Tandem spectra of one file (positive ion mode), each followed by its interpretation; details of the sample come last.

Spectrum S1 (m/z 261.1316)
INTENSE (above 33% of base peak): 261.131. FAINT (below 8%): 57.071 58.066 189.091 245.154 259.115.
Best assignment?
By mass alone: 58.066 C3H8N+, 57.071 C4H9+. Formula: undetermined. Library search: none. Eluted at 1163 s.

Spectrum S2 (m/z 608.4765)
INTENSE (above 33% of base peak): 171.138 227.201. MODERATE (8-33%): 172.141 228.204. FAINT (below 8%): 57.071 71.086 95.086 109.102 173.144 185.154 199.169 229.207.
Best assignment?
Tentatively CCCCCCCCCCCC(=O)OCCOCCOCCOCCOCCOCCOC(=O)CCCCCCC or a related isomer (C32H62O9, [M+NH4]+). Estimated probability 0.65. Eluted at 1164 s.
Structure candidates for C32H62O9 [M+NH4]+, most likely first: CCCCCCCCCCCC(=O)OCCOCCOCCOCCOCCOCCOC(=O)CCCCCCC: 0.65 | CCCCCCCCCCCC(=O)OCCOCCOCCOCCOCCOCCOC(=O)C(CC)CCCC: 0.09 | none of these: 0.26
Annotated peaks: 57.071 = C4H9+ | 171.138 = C10H19O2+ | 227.201 = C14H27O2+

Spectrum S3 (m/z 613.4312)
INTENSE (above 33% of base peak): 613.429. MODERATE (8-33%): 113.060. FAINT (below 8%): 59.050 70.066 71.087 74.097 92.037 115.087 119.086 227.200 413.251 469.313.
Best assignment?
Tentatively CCCCCCCCCCCC(=O)OCCOCCOCCOCCOCCOCCOC(=O)CCCCCCC or a related isomer (C32H62O9, [M+Na]+). Another ion of the same compound would help confirm this. Estimated probability 0.60. Eluted at 1167 s.
Annotated peaks: 59.050 = C3H7O+ | 71.087 = C5H11+ | 113.060 = C6H9O2+ | 119.086 = C9H11+ | 227.200 = C14H27O2+ | 413.251 = C20H38NaO7+ | 469.313 = C24H46NaO7+ | 613.429 = precursor

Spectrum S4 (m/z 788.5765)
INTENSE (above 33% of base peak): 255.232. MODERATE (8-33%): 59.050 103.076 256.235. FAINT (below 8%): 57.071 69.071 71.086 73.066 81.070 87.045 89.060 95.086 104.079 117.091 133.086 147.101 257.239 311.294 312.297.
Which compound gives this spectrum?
Likely formula C39H78O14 ([M+NH4]+, ion C39H82NO14+). Estimated probability 0.80. Eluted at 1168 s.
Structure candidates for C39H78O14 [M+NH4]+, most likely first: CCCCCCCCCCCCCC(=O)OCCOCCOCCOCCOCCOCCOCCOCCOCCOCCOCCOCCOC (in silico): 0.19 | none of these: 0.81
Annotated peaks: 59.050 = C3H7O+ | 89.060 = C4H9O2+ | 103.076 = C5H11O2+ | 255.232 = C16H31O2+

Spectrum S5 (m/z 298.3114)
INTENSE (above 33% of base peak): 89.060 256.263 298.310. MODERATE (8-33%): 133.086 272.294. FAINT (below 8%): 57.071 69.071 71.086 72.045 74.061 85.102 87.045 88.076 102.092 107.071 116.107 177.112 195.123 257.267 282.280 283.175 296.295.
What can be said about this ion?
Best ion formula, uncertain: C19H40NO+. Eluted at 1170 s.

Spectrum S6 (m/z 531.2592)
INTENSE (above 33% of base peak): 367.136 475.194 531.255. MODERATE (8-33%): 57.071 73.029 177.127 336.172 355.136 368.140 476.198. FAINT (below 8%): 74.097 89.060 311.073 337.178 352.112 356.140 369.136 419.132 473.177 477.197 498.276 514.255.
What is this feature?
By mass alone: 74.097 C4H12N+, 73.029 C3H5O2+, 57.071 C4H9+. Formula: undetermined. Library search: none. Eluted at 1171 s.

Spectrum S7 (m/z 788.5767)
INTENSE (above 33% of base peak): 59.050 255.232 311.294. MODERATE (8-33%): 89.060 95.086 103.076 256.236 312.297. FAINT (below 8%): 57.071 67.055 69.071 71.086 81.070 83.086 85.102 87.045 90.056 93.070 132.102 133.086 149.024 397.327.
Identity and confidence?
Likely formula C39H78O14 ([M+NH4]+, ion C39H82NO14+). Estimated probability 0.77. Eluted at 1172 s.
Structure candidates for C39H78O14 [M+NH4]+, most likely first: CCCCCCCCCCCCCC(=O)OCCOCCOCCOCCOCCOCCOCCOCCOCCOCCOCCOCCOC (in silico): 0.19 | none of these: 0.81
Annotated peaks: 57.071 = C4H9+ | 59.050 = C3H7O+ | 67.055 = C5H7+ | 69.071 = C5H9+ | 71.086 = C5H11+ | 81.070 = C6H9+ | 83.086 = C6H11+ | 87.045 = C4H7O2+ | 89.060 = C4H9O2+ | 93.070 = C7H9+ | 95.086 = C7H11+ | 103.076 = C5H11O2+ | 149.024 = C8H5O3+ | 255.232 = C16H31O2+ | 311.294 = C20H39O2+

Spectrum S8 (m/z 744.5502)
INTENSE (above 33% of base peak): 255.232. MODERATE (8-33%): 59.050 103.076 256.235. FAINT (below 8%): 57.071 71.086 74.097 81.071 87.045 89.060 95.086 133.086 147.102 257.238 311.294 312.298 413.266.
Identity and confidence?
Likely formula C37H74O13 ([M+NH4]+, ion C37H78NO13+). Estimated probability 0.89. Eluted at 1172 s.
Structure candidates for C37H74O13 [M+NH4]+, most likely first: CCCCCCCCCCCCCC(=O)OCCOCCOCCOCCOCCOCCOCCOCCOCCOCCOCCOC (in silico): 0.20 | none of these: 0.80
Annotated peaks: 59.050 = C3H7O+ | 89.060 = C4H9O2+ | 103.076 = C5H11O2+ | 255.232 = C16H31O2+ | 311.294 = C20H39O2+

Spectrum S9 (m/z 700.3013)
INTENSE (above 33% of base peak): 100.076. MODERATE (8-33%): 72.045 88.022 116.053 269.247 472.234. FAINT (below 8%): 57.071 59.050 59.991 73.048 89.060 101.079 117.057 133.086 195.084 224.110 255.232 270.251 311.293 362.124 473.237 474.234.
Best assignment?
By mass alone: 100.076 C5H10NO+, 72.045 C3H6NO+. Formula: undetermined. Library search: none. Eluted at 1173 s.

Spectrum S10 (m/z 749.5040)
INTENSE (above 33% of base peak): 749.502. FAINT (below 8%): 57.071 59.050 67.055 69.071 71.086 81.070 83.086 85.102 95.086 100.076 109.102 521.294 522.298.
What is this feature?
Likely formula C37H74O13 ([M+Na]+, ion C37H74NaO13+). Another ion of the same compound would help confirm this. Estimated probability 0.80. Eluted at 1175 s.
Annotated peaks: 57.071 = C4H9+ | 59.050 = C3H7O+ | 67.055 = C5H7+ | 69.071 = C5H9+ | 71.086 = C5H11+ | 81.070 = C6H9+ | 83.086 = C6H11+ | 85.102 = C6H13+ | 95.086 = C7H11+ | 109.102 = C8H13+ | 521.294 = C23H46NaO11+ | 749.502 = precursor

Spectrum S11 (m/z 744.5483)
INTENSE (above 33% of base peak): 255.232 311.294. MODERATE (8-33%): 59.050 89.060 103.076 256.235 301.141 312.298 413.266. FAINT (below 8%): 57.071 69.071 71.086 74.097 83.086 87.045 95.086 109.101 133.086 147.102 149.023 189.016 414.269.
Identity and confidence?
Likely formula C37H74O13 ([M+NH4]+, ion C37H78NO13+). Estimated probability 0.84. Eluted at 1179 s.
Structure candidates for C37H74O13 [M+NH4]+, most likely first: CCCCCCCCCCCCCC(=O)OCCOCCOCCOCCOCCOCCOCCOCCOCCOCCOCCOC (in silico): 0.20 | none of these: 0.80
Annotated peaks: 57.071 = C4H9+ | 59.050 = C3H7O+ | 89.060 = C4H9O2+ | 95.086 = C7H11+ | 103.076 = C5H11O2+ | 149.023 = C8H5O3+ | 255.232 = C16H31O2+ | 311.294 = C20H39O2+

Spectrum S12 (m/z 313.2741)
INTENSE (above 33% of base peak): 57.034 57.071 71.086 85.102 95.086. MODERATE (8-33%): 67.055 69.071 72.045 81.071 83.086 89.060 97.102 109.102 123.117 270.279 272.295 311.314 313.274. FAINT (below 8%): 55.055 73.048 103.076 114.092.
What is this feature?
A weak lead: MG 16:0, C19H38O4, [M+H-H2O]+. Estimated probability 0.66. Eluted at 1181 s.
Annotated peaks: 55.055 = C4H7+ | 57.034 = C3H5O+ | 57.071 = C4H9+ | 67.055 = C5H7+ | 69.071 = C5H9+ | 71.086 = C5H11+ | 81.071 = C6H9+ | 83.086 = C6H11+ | 85.102 = C6H13+ | 95.086 = C7H11+ | 97.102 = C7H13+ | 103.076 = C5H11O2+ | 109.102 = C8H13+ | 123.117 = C9H15+ | 313.274 = precursor

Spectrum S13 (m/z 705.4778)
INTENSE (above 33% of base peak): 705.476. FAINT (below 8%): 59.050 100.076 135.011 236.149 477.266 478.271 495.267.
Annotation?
Tentatively CCCCCCCCCCCCCC(=O)OCCOCCOCCOCCOCCOCCOCCOCCOCCOCCOC or a related isomer (C35H70O12, [M+Na]+). Another ion of the same compound would help confirm this. Estimated probability 0.66. Eluted at 1181 s.
Annotated peaks: 59.050 = C3H7O+ | 477.266 = C21H42NaO10+ | 705.476 = precursor

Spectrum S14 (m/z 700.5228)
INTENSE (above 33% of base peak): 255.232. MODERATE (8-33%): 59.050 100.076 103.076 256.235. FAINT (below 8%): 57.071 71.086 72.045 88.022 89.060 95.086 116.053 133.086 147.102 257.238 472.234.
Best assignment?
Likely CCCCCCCCCCCCCC(=O)OCCOCCOCCOCCOCCOCCOCCOCCOCCOCCOC or a close isomer (C35H70O12, [M+NH4]+). Estimated probability 0.71. Eluted at 1182 s.
Structure candidates for C35H70O12 [M+NH4]+, most likely first: CCCCCCCCCCCCCC(=O)OCCOCCOCCOCCOCCOCCOCCOCCOCCOCCOC: 0.71 | none of these: 0.29
Annotated peaks: 59.050 = C3H7O+ | 103.076 = C5H11O2+ | 255.232 = C16H31O2+

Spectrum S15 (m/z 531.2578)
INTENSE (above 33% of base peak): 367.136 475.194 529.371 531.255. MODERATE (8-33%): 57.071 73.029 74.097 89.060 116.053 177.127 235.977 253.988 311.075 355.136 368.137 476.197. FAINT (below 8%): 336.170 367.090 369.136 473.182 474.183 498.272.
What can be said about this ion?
By mass alone: 89.060 C4H9O2+, 74.097 C4H12N+, 73.029 C3H5O2+, 57.071 C4H9+. Formula: undetermined. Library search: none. Eluted at 1186 s.

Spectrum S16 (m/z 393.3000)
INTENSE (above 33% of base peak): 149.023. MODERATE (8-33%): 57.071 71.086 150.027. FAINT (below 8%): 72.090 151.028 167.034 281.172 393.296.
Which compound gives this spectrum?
Likely formula C22H42O4 ([M+Na]+, ion C22H42NaO4+). Eluted at 1187 s.

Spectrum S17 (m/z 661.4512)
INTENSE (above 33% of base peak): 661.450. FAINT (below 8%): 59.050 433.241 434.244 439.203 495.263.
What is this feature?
Likely formula C33H66O11 ([M+Na]+, ion C33H66NaO11+). Another ion of the same compound would help confirm this. Estimated probability 0.89. Eluted at 1188 s.
Annotated peaks: 59.050 = C3H7O+ | 433.241 = C19H38NaO9+ | 661.450 = precursor

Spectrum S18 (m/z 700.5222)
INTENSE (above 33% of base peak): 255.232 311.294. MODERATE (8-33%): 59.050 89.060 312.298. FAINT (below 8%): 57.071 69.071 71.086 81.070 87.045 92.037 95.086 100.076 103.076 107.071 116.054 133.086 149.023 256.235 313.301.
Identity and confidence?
Tentatively CCCCCCCCCCCCCC(=O)OCCOCCOCCOCCOCCOCCOCCOCCOCCOCCOC or a related isomer (C35H70O12, [M+NH4]+). A better scan would help confirm this. Estimated probability 0.60. Eluted at 1188 s.
Structure candidates for C35H70O12 [M+NH4]+, most likely first: CCCCCCCCCCCCCC(=O)OCCOCCOCCOCCOCCOCCOCCOCCOCCOCCOC: 0.60 | none of these: 0.40
Annotated peaks: 59.050 = C3H7O+ | 89.060 = C4H9O2+ | 103.076 = C5H11O2+ | 255.232 = C16H31O2+ | 311.294 = C20H39O2+

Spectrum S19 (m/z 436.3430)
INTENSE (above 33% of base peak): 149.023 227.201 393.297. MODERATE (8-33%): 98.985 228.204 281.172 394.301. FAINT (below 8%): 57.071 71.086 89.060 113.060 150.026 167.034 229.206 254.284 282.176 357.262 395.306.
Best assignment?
Tentatively Diisononyl phthalate, CC(C)CCCCCCOC(=O)c1ccccc1C(=O)OCCCCCCC(C)C or a related isomer (C26H42O4, [M+NH4]+). Class: Benzene and substituted derivatives. Estimated probability 0.63. Eluted at 1188 s.
Structure candidates for C26H42O4 [M+NH4]+, most likely first: Diisononyl phthalate, CC(C)CCCCCCOC(=O)c1ccccc1C(=O)OCCCCCCC(C)C: 0.24 | Dinonyl phthalate, CCCCCCCCCOC(=O)c1ccccc1C(=O)OCCCCCCCCC: 0.06 | Octyl decyl phthalate, CCCCCCCCCCOC(=O)c1ccccc1C(=O)OCCCCCCCC: 0.05 | 2-octadecoxycarbonylbenzoic acid, CCCCCCCCCCCCCCCCCCOC(=O)c1ccccc1C(=O)O: 0.04 | 2-(5-ethylhexadecan-6-yloxycarbonyl)benzoic acid, CCCCCCCCCCC(OC(=O)c1ccccc1C(=O)O)C(CC)CCCC: 0.04 | none of these: 0.57
Annotated peaks: 57.071 = C4H9+ | 71.086 = C5H11+ | 113.060 = C6H9O2+ | 149.023 = C8H5O3+ | 227.201 = C14H27O2+

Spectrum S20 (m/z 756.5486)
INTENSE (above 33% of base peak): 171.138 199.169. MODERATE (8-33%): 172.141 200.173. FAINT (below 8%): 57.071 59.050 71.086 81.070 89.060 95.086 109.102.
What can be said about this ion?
Tentatively CCCCCCCCCC(=O)OCCOCCOCCOCCOCCOCCOCCOCCOCCOCCOC(=O)CCCCCCC (C38H74O13, [M+NH4]+). Estimated probability 0.52. Eluted at 1189 s.
Structure candidates for C38H74O13 [M+NH4]+, most likely first: CCCCCCCCCC(=O)OCCOCCOCCOCCOCCOCCOCCOCCOCCOCCOC(=O)CCCCCCC: 0.52 | CCCCCCCCCCCC(=O)OCCOCCOCCOCCOCCOCCOCCOCCOCCOCCOC(=O)CCCCC: 0.09 | CCCCCCCCCC(=O)OCCOCCOCCOCCOCCOCCOCCOCCOCCOCCOC(=O)C(CC)CCCC: 0.09 | none of these: 0.30
Annotated peaks: 57.071 = C4H9+ | 171.138 = C10H19O2+ | 199.169 = C12H23O2+

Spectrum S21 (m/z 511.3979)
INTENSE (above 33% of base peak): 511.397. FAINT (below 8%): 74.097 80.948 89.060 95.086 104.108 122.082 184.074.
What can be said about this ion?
By mass alone: 122.082 C4H12NO3+, 104.108 C5H14NO+, 95.086 C7H11+, 89.060 C4H9O2+, 74.097 C4H12N+. Commonly read as 104.108 (choline), 89.060 (polyethylene glycol unit), though other structures fit. Formula: undetermined. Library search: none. Eluted at 1191 s.

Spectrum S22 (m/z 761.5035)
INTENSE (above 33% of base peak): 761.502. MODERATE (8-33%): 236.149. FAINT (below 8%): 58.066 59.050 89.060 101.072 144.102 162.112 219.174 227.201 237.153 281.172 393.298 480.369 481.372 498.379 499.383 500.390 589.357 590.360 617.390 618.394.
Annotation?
Composition C38H74NaO13+; not identified further. Another ion of the same compound would help confirm this. Eluted at 1192 s.

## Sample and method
Organism: Theonella swinhoei
Mass spectrometer: Q Exactive
Run details: strain: yellow chemotype
Project: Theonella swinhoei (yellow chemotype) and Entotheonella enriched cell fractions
